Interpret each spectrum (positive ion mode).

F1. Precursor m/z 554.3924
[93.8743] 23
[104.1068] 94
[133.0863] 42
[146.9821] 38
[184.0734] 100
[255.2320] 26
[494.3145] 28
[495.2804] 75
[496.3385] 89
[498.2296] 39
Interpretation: Tentative composition C26H57N3O7P+. A better scan would help confirm this. Elutes at 451 s.
Fragment ions: 104.1068 = C5H14NO+; 184.0734 = C5H15NO4P+; 255.2320 = C16H31O2+; 496.3385 = C24H51NO7P+ loss of C2H6N2

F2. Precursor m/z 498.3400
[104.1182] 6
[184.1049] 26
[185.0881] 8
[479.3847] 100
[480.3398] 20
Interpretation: Tentative composition C27H48NO7+. A better scan would help confirm this. Some main peaks are unassigned, so the spectrum may be mixed. Elutes at 453 s.

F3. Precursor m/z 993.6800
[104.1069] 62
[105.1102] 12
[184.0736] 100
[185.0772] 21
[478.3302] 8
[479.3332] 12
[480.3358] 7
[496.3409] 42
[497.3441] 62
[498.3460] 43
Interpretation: Tentative composition C48H101N2O14P2+. The selected precursor is its M+2 isotope peak. Elutes at 453 s.

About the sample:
Organism or sample type: Homo sapiens
Mass spectrometer: LTQ Velos ETD
Study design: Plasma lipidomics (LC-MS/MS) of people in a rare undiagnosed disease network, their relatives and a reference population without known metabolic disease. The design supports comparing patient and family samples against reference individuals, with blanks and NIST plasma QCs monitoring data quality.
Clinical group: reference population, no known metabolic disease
Method: LC-MS/MS lipidomics positive mode
Material: blood plasma
Dataset: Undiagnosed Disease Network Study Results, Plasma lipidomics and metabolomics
